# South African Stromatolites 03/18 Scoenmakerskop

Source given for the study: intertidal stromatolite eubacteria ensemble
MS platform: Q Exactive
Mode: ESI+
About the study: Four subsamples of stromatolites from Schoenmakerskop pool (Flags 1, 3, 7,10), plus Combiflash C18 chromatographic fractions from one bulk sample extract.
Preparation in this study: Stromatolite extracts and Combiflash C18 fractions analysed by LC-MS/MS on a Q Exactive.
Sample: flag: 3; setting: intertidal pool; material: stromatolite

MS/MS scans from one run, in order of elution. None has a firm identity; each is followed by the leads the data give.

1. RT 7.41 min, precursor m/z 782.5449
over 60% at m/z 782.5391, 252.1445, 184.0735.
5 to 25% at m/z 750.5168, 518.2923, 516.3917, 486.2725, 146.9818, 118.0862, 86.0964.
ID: Losses from the precursor: CH4O to 750.5168. Fragments with one fitting formula: 118.0862 C5H12NO2+, 86.0964 C5H12N+.

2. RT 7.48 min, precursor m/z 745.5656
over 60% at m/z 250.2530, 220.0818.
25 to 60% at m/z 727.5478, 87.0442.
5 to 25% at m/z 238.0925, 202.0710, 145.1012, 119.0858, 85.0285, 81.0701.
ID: Fragments with one fitting formula: 145.1012 C11H13+, 119.0858 C9H11+, 87.0442 C4H7O2+, 85.0285 C4H5O2+, 81.0701 C6H9+.

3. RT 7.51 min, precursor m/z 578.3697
over 60% at m/z 141.0911 [C8H13O2+].
25 to 60% at m/z 123.0805 [C8H11O+].
5 to 25% at m/z 281.1753 [C16H25O4+], 95.0857 [C7H11+].
ID: Best ion formula, uncertain: C32H52NO8+. Estimated probability 0.53.

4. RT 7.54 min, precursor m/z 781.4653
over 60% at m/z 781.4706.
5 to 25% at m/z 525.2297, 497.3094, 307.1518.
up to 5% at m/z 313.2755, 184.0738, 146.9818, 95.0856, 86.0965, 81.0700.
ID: Fragments with one fitting formula: 95.0856 C7H11+, 86.0965 C5H12N+, 81.0700 C6H9+.

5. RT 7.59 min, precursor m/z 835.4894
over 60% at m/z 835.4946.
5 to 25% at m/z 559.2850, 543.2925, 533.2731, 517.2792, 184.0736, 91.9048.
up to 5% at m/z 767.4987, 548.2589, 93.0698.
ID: Fragments with one fitting formula: 93.0698 C7H9+.

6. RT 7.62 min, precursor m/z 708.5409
over 60% at m/z 708.5414 [C41H74NO8+ (precursor)].
5 to 25% at m/z 690.5361, 180.0868 [C6H14NO5+], 162.0763 [C6H12NO4+].
up to 5% at m/z 672.5176 [C41H70NO6+ (loss of 2 H2O)], 144.0656 [C6H10NO3+], 126.0550 [C6H8NO2+], 98.0603 [C5H8NO+], 95.0855 [C7H11+], 91.9032.
ID: [M+H]+ of C41H73NO8; probably Bacteriohopanetetrol carbapseudopentose ether, CC(CCC(O)C(O)C(O)COC1C(N)C(O)C(O)C1(O)CO)C1CCC2(C)C1CCC1(C)C2CCC2C3(C)CCCC(C)(C)C3CCC21C or a near isomer. Class: Prenol lipids. Estimated probability 0.78.
Candidates for C41H73NO8 [M+H]+, with the chance of each: Bacteriohopanetetrol carbapseudopentose ether, CC(CCC(O)C(O)C(O)COC1C(N)C(O)C(O)C1(O)CO)C1CCC2(C)C1CCC1(C)C2CCC2C3(C)CCCC(C)(C)C3CCC21C 36% | Bacteriohopanetetrol glucosamine, CC(CCC(O)C(O)C(O)COC1OC(CO)C(O)C(O)C1N)C1CCC2(C)C1CCC1(C)C2CCC2C3(C)CCCC(C)(C)C3CCC21C 5% | CC(CCC(O)C(O)C(O)COC1OC(CN)C(O)C(O)C1O)C1CCC2(C)C1CCC1(C)C2CCC2C3(C)CCCC(C)(C)C3CCC21C 3% | not listed 56%

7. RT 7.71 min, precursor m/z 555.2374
over 60% at m/z 555.2365 [C33H32N4NaO3+ (precursor)].
25 to 60% at m/z 537.2264 [C33H30N4NaO2+ (loss of H2O)].
up to 5% at m/z 534.8922, 522.2036, 511.2499 [C32H32N4NaO+ (loss of CO2)], 509.2310 [C32H30N4NaO+ (loss of CH2O2)], 299.0620, 223.0605, 91.9065, 91.9014.
ID: C33H32N4NaO3+; most likely C33H32N4O3 as [M+Na]+. No structure assigned. Class: Tetrapyrroles and derivatives. This ion alone may not settle the call. Estimated probability 0.75.

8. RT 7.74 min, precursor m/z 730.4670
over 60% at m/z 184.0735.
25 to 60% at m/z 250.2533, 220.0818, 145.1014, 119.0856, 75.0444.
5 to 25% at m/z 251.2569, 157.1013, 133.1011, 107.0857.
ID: Fragments with one fitting formula: 157.1013 C12H13+, 145.1014 C11H13+, 133.1011 C10H13+, 119.0856 C9H11+, 107.0857 C8H11+, 75.0444 C3H7O2+. Tentative formulas, best first: C38H69NO10P+ 0.40; C45H64NO7+ 0.16.
